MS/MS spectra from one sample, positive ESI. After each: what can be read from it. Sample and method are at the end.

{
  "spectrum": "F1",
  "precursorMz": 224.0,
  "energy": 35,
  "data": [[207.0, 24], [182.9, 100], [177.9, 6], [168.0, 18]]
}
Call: Likely inorganic or metal-containing ion. The spectrum may be mixed. Elutes at 50.4 min.

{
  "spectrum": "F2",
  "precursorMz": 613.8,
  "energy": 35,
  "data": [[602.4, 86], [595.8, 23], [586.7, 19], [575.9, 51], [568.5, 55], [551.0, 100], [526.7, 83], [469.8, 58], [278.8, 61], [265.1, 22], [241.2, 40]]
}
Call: Likely inorganic or metal-containing ion. The spectrum may be mixed. Elutes at 45.4 min.

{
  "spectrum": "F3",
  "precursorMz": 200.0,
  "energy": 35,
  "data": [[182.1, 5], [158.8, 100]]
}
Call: Likely inorganic or metal-containing ion. The spectrum may be mixed. Elutes at 47.7 min.

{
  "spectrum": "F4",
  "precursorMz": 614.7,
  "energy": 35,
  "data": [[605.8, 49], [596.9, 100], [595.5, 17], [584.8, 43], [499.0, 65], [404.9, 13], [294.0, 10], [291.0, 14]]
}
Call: Likely inorganic or metal-containing ion. Elutes at 45.6 min.

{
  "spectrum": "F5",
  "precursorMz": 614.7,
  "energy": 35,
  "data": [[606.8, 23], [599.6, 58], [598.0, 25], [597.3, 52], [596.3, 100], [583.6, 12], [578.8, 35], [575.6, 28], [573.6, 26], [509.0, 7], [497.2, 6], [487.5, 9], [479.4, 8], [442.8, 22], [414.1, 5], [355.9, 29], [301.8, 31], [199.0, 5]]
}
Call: Likely inorganic or metal-containing ion. Elutes at 47.6 min.

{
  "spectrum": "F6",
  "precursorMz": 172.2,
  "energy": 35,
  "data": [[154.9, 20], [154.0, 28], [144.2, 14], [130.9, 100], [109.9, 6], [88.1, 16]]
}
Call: Ion formula probably C10H22NO+. Elutes at 49.3 min.

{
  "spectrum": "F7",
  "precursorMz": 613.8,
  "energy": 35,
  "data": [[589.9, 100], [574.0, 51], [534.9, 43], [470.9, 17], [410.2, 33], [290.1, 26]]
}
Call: Likely inorganic or metal-containing ion. Elutes at 46.7 min.

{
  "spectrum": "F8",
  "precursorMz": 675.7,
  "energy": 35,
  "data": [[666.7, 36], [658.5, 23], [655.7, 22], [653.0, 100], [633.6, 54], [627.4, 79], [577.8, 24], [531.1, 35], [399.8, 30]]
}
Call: Likely inorganic or metal-containing ion. Elutes at 49.9 min.

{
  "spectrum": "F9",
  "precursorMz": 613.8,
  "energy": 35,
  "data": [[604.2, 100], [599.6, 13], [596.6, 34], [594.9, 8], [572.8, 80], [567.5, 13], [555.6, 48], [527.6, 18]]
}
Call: Likely inorganic or metal-containing ion. The spectrum may be mixed. Elutes at 46.5 min.

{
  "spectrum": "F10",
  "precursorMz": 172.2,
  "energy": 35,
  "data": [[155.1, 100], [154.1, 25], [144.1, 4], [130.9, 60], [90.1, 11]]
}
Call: Ion formula probably C10H22NO+. Elutes at 46.8 min.

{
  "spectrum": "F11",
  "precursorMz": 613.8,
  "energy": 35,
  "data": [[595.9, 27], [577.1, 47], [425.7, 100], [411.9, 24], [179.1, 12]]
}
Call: Likely inorganic or metal-containing ion. The spectrum may be mixed. Elutes at 47.1 min.

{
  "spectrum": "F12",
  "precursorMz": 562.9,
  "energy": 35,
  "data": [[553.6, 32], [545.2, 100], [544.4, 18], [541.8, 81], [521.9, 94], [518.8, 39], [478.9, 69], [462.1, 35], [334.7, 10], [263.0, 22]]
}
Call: Likely inorganic or metal-containing ion. Elutes at 47.7 min.

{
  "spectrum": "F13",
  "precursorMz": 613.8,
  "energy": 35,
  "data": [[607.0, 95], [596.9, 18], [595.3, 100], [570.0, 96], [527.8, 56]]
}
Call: Likely inorganic or metal-containing ion. The spectrum may be mixed. Elutes at 51.0 min.

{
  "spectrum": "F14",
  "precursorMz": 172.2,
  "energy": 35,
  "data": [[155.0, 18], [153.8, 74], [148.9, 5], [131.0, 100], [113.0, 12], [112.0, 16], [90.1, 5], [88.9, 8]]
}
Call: Ion formula probably C10H22NO+. The spectrum may be mixed. Elutes at 50.0 min.

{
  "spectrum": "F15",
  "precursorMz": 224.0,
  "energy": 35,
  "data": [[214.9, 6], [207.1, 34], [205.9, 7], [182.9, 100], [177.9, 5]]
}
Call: Likely inorganic or metal-containing ion. The spectrum may be mixed. Elutes at 48.9 min.

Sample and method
Acquired on: LTQ-FT (Thermo Fisher Scientific)
Run details: blank or medium control
Data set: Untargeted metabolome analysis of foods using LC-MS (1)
